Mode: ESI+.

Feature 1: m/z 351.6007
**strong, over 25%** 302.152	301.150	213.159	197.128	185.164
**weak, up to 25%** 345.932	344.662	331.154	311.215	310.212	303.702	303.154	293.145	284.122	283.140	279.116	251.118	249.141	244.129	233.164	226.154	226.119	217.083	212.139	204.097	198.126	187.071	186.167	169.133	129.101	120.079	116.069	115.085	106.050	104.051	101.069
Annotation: Low-mass fragments fit 116.069 C5H10NO2+, 115.085 C5H11N2O+, 101.069 C4H9N2O+. It comes off at 264 s.

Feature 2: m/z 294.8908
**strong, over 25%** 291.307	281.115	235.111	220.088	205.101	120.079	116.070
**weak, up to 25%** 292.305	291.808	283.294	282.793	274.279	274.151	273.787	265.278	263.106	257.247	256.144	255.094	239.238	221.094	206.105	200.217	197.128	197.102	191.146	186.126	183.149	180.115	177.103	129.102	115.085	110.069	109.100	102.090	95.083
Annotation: No confident match or formula. It comes off at 265 s.

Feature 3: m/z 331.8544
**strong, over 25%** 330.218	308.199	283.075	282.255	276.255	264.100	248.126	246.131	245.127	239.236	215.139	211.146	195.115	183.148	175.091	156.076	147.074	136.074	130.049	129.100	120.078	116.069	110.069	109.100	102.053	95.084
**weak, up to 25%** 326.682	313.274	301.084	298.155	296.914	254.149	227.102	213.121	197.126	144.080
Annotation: Low-mass fragments fit 116.069 C5H10NO2+, 102.053 C4H8NO2+. It comes off at 274 s.

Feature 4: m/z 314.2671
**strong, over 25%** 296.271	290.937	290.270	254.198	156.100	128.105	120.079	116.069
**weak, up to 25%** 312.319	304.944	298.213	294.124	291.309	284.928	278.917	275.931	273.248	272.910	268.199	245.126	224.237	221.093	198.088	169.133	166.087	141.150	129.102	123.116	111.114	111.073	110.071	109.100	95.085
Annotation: Likely formula C18H35NO3 ([M+H]+, ion C18H36NO3+). It comes off at 278 s.

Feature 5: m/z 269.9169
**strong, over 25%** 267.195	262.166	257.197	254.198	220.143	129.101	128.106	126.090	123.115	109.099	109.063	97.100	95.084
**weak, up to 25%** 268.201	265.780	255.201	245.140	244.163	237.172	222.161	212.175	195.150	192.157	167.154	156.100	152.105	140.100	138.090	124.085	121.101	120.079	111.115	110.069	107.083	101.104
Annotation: Unknown. It comes off at 282 s.

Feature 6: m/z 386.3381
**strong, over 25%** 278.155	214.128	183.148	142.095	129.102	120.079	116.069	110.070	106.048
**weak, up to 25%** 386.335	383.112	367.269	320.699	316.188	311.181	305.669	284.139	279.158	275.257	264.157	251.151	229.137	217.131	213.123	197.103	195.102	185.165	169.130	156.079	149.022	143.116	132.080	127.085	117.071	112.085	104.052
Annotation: Low-mass fragments fit 116.069 C5H10NO2+, 106.048 C3H8NO3+. It comes off at 285 s.

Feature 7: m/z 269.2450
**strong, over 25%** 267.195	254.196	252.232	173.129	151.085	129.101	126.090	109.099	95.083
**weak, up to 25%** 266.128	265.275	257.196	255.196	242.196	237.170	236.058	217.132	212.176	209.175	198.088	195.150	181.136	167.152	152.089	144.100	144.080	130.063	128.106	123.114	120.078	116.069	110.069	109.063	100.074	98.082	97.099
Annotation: Low-mass fragments fit 97.099 C7H13+. It comes off at 287 s.

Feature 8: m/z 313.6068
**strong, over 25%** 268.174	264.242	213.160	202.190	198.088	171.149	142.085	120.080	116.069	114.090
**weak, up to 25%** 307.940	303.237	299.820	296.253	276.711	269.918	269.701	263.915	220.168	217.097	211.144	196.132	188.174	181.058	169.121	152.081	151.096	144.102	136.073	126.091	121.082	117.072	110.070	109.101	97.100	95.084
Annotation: Low-mass fragments fit 109.101 C8H13+, 97.100 C7H13+. It comes off at 290 s.

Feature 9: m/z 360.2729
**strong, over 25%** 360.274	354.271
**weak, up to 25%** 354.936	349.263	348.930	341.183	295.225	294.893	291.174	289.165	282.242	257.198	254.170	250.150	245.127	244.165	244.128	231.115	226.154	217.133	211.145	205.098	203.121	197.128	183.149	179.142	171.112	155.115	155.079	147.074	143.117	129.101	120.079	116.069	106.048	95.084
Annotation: Low-mass fragments fit 116.069 C5H10NO2+, 106.048 C3H8NO3+. It comes off at 293 s.

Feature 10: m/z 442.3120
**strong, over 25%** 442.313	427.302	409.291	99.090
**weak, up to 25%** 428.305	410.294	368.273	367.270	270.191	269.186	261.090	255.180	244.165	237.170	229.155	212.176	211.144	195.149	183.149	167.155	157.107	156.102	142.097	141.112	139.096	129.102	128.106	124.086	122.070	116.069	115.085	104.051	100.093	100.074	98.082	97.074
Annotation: Low-mass fragments fit 116.069 C5H10NO2+, 99.090 C5H11N2+. It comes off at 294 s.

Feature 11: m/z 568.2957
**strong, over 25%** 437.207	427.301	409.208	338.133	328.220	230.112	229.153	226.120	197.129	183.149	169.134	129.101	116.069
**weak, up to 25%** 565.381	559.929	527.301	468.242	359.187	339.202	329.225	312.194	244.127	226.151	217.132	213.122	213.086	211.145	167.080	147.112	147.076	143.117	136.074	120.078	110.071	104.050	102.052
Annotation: Likely formula C26H41N5O9 ([M+H]+, ion C26H42N5O9+). A better scan would help confirm this. It comes off at 295 s.
Peaks: m/z 468.242 C21H34N5O7+; m/z 427.301 C25H39N4O2+; m/z 359.187 C15H27N4O6+; m/z 338.133 C15H20N3O6+; m/z 312.194 C20H26NO2+; m/z 244.127 C10H18N3O4+; m/z 230.112 C9H16N3O4+; m/z 229.153 C11H21N2O3+; m/z 226.120 C15H16NO+; m/z 217.132 C13H17N2O+; m/z 213.122 C10H17N2O3+; m/z 213.086 C9H13N2O4+; m/z 211.145 C16H19+; m/z 183.149 C10H19N2O+; m/z 167.080 C8H11N2O2+; m/z 147.112 C6H15N2O2+; m/z 147.076 C5H11N2O3+; m/z 143.117 C7H15N2O+; m/z 136.074 C8H10NO+; m/z 120.078 C8H10N+; m/z 116.069 C5H10NO2+; m/z 110.071 C5H8N3+

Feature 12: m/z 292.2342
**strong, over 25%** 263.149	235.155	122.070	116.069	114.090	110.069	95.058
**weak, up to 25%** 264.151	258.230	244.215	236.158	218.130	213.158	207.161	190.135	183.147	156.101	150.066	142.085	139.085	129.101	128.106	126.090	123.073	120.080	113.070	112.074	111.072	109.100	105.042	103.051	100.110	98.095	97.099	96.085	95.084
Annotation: Low-mass fragments fit 100.110 C6H14N+, 97.099 C7H13+. It comes off at 295 s.

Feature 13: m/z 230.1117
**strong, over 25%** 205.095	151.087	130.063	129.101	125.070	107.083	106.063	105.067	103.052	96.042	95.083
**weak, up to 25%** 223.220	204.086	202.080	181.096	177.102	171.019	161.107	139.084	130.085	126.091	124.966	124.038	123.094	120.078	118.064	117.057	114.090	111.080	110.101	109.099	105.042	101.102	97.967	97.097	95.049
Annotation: Mass differences fit C2H4 to 202.080. Candidate ion formulas, none certain: C9H16N3O4+ (83% of fragment height). It comes off at 300 s.

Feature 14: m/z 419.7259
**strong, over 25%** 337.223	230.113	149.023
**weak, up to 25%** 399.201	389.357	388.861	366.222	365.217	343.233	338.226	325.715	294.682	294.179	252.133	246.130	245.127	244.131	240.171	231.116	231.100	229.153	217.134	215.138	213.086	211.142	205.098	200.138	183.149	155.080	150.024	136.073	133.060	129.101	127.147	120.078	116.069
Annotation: Low-mass fragments fit 127.147 C9H19+, 116.069 C5H10NO2+. It comes off at 304 s.

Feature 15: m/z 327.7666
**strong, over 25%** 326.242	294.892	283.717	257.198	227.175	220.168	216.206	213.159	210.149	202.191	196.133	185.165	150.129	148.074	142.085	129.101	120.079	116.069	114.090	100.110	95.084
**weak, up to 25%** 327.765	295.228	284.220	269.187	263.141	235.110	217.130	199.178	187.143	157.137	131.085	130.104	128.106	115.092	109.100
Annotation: Low-mass fragments fit 116.069 C5H10NO2+, 100.110 C6H14N+. It comes off at 317 s.

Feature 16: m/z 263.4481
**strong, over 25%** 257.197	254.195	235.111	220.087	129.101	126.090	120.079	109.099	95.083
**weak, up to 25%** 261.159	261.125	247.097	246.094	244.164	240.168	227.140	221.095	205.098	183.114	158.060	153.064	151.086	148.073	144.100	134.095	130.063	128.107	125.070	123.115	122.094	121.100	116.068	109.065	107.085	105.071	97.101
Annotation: Unassigned. It comes off at 322 s.

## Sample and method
Species: Xenorhabdus
Mass spectrometer: impact
Preparation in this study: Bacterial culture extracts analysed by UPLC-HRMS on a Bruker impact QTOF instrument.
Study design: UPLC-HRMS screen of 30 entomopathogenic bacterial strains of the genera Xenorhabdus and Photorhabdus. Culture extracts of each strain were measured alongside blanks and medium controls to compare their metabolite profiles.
Study: Xenorhabdus Photorhabdus GoetheUni
Tags: Xenorhabdus, Photorhabus
MassIVE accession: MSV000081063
